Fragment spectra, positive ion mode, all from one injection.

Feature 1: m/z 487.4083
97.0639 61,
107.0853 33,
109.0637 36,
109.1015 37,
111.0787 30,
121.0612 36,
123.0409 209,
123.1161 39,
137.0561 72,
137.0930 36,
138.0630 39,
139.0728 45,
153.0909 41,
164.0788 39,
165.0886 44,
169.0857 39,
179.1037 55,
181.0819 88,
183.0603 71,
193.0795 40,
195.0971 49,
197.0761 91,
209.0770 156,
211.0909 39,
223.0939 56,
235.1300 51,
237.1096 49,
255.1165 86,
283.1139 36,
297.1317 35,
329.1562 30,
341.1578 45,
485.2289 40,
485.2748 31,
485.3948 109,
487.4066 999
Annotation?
Low-mass fragments fit 169.0857 C9H13O3+, 153.0909 C9H13O2+, 123.1161 C9H15+, 107.0853 C8H11+. No confident formula. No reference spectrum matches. tR 9.4 min.

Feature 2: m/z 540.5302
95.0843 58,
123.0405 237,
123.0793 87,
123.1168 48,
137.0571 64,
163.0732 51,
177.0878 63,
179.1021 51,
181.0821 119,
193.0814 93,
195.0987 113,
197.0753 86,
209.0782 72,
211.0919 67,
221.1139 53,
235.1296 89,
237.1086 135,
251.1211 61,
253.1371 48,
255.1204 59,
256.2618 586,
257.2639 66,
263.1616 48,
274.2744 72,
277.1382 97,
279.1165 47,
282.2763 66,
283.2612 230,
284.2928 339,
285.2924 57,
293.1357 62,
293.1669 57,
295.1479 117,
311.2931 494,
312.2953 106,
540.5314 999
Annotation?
Tentative composition C34H70NO3+. This scan alone may not settle the call. tR 9.5 min.

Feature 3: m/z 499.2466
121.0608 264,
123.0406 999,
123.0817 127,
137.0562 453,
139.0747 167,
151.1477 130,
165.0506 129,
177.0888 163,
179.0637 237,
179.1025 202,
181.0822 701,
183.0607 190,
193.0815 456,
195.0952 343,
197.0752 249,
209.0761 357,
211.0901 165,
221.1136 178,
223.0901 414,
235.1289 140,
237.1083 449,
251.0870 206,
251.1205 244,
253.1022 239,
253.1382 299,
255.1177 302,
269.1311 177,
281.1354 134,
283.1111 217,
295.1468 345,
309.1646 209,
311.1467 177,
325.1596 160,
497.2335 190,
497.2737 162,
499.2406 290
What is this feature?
Low-mass fragments fit 151.1477 C11H19+. No confident formula. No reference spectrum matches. tR 9.6 min.

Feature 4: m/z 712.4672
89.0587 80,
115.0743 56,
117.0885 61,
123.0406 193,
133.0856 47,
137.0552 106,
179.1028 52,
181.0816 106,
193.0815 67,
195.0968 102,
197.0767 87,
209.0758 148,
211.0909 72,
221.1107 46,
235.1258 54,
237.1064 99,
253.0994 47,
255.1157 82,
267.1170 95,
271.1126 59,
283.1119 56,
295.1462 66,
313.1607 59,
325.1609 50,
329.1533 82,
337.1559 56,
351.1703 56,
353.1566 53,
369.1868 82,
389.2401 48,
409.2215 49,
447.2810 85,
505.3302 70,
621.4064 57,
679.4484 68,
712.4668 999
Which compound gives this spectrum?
Low-mass fragments fit 133.0856 C6H13O3+, 89.0587 C4H9O2+. No confident formula. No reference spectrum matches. tR 9.8 min.

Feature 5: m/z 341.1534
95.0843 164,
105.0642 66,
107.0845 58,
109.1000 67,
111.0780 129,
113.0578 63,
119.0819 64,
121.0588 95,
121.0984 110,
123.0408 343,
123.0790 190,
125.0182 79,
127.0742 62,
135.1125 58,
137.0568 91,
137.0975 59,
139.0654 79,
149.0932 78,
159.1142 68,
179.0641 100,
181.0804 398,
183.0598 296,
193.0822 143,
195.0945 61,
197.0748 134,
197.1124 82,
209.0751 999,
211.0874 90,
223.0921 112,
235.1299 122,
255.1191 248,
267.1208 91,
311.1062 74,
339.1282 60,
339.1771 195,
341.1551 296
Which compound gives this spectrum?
Low-mass fragments fit 135.1125 C5H15N2O2+, 109.1000 C8H13+, 107.0845 C8H11+, 95.0843 C7H11+. No confident formula. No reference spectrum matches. tR 10.4 min.

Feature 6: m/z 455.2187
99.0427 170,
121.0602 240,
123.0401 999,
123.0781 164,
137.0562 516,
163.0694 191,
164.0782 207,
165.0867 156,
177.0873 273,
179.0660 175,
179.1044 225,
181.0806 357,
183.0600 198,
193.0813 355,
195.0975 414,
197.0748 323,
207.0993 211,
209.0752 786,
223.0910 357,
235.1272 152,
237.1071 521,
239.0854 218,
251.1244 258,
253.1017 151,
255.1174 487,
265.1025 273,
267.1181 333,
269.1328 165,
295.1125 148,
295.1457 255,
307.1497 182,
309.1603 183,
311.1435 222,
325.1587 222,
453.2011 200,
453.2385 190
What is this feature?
Mass differences fit C6H10O4 to 309.1603. No confident formula. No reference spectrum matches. tR 10.5 min.

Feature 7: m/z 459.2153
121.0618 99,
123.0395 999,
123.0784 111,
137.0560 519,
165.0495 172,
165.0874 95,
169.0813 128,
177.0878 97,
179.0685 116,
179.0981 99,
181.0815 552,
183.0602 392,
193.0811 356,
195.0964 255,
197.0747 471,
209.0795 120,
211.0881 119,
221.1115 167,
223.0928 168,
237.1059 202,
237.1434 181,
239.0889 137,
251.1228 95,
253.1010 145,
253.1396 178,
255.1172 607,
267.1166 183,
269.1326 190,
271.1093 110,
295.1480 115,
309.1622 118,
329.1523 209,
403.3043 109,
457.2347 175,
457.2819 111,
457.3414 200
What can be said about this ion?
Reads as magnesium adduct ion (MgC16H38N3O8Cl+). This scan alone may not settle the call. tR 10.7 min.

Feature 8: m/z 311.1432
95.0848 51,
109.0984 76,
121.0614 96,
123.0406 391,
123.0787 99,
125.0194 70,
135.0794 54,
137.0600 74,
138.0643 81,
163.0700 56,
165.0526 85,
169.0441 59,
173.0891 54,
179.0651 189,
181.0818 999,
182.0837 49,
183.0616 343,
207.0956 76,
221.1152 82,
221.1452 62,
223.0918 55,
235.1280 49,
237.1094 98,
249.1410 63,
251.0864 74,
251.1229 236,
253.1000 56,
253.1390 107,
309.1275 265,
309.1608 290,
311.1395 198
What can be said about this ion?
Mass differences fit C2H4O2 to 251.1229. Low-mass fragments fit 95.0848 C7H11+. No confident formula. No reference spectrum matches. tR 10.8 min.

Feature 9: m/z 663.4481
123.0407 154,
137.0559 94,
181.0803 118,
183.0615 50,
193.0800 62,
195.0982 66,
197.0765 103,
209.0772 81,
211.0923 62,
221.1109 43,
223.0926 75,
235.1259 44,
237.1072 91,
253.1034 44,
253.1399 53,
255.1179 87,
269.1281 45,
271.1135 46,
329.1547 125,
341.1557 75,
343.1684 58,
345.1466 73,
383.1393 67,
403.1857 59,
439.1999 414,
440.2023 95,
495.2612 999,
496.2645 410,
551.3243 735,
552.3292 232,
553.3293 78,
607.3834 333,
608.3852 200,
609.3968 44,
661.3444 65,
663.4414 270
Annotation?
Mass differences fit C4H8 to 607.3834. [M+H]+ of C42H63O4P; a weak lead is Tris(2,4-di-tert-butylphenyl)phosphate, CC(C)(C)c1ccc(OP(=O)(Oc2ccc(C(C)(C)C)cc2C(C)(C)C)Oc2ccc(C(C)(C)C)cc2C(C)(C)C)c(C(C)(C)C)c1 or something close to it. This scan alone may not settle the call. tR 11.0 min.
Chance of each structure for C42H63O4P [M+H]+: Tris(2,4-di-tert-butylphenyl)phosphate, CC(C)(C)c1ccc(OP(=O)(Oc2ccc(C(C)(C)C)cc2C(C)(C)C)Oc2ccc(C(C)(C)C)cc2C(C)(C)C)c(C(C)(C)C)c1 0.38; tris(2,6-ditert-butylphenyl) phosphate, CC(C)(C)c1cccc(C(C)(C)C)c1OP(=O)(Oc1c(C(C)(C)C)cccc1C(C)(C)C)Oc1c(C(C)(C)C)cccc1C(C)(C)C 0.04; something else 0.58

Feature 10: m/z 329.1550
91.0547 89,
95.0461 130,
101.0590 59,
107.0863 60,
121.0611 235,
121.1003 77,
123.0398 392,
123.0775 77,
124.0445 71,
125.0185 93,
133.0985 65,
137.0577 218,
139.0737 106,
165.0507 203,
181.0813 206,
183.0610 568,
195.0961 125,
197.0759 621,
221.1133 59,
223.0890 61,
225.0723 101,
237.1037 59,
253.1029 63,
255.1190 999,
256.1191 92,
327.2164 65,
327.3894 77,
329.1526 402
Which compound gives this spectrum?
Low-mass fragments fit 121.1003 C9H13+, 101.0590 C5H9O2+. No confident formula. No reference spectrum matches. tR 11.3 min.

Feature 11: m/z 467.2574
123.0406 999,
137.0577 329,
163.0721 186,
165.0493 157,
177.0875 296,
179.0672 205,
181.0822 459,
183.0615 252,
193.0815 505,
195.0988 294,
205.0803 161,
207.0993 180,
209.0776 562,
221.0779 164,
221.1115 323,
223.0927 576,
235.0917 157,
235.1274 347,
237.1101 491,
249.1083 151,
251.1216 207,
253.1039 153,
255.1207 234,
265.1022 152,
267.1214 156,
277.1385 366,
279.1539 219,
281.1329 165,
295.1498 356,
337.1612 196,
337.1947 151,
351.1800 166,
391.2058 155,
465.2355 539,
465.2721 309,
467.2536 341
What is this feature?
No confident formula. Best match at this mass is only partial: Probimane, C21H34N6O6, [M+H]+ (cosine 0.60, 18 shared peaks). tR 11.4 min.

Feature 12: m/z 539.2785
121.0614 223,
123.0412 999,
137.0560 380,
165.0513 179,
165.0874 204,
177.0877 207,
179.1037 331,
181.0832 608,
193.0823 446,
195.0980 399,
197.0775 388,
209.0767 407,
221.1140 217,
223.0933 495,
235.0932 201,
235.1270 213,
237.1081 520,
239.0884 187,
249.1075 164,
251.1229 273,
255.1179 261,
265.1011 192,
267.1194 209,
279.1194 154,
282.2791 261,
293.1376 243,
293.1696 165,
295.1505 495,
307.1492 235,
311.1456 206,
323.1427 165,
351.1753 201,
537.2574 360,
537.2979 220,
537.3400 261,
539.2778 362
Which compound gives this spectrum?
Tentative formulas, best first: C26H44NaO10+ (score 0.11, explains 83%). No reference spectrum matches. tR 11.6 min.

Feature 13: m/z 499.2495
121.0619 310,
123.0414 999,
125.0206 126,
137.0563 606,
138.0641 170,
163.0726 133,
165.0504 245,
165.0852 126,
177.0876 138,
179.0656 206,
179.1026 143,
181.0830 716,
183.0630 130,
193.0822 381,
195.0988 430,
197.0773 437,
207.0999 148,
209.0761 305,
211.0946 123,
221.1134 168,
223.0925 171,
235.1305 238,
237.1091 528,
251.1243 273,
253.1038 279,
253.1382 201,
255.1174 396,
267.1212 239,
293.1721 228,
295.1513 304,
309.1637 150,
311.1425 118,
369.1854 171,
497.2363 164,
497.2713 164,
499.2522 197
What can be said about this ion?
Tentative composition C23H40NaO10+. This scan alone may not settle the call. tR 11.8 min.

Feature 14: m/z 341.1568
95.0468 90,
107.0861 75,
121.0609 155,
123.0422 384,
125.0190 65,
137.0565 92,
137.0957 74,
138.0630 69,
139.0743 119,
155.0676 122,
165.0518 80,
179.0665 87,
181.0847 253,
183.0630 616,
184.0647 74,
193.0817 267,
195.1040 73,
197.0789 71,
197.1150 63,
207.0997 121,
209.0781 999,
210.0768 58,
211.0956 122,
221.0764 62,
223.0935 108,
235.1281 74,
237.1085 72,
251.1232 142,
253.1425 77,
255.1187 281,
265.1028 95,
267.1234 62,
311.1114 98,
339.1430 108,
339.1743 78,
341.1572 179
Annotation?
Low-mass fragments fit 137.0957 C9H13O+. No confident formula. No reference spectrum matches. tR 12.0 min.

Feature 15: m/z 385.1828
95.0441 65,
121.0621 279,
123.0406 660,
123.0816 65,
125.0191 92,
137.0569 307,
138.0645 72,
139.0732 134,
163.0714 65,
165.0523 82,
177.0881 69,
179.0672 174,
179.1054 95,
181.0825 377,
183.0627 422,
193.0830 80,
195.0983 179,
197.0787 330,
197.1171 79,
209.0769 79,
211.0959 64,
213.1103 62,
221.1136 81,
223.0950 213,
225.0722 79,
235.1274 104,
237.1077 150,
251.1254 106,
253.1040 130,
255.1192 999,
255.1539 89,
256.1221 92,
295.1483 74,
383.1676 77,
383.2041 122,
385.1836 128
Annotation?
Tentative composition C17H30NaO8+. tR 12.1 min.

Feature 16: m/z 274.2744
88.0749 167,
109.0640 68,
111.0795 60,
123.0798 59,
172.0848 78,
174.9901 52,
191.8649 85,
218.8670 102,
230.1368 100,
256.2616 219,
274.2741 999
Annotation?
Tentative composition C16H36NO2+. This scan alone may not settle the call. tR 12.2 min.

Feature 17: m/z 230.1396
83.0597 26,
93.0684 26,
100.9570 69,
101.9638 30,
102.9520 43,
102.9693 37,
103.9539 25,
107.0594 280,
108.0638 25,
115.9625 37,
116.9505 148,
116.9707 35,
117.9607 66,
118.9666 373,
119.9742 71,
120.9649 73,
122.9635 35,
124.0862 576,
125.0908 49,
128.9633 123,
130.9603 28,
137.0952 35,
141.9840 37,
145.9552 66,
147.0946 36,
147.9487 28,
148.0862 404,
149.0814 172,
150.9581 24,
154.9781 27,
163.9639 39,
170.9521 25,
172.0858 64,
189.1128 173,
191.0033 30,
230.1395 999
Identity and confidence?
Tentative composition C12H16N5+. This scan alone may not settle the call. tR 12.2 min.

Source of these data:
Organism or sample type: Mus musculus
Instrument: maXis
Preparation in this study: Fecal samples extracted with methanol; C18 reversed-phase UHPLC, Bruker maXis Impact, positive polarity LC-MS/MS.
Material: feces
Extract: methanol
Method: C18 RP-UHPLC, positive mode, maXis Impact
Dataset: SEED Mouse Fecal
Tags: mouse, fecal, SEED
MassIVE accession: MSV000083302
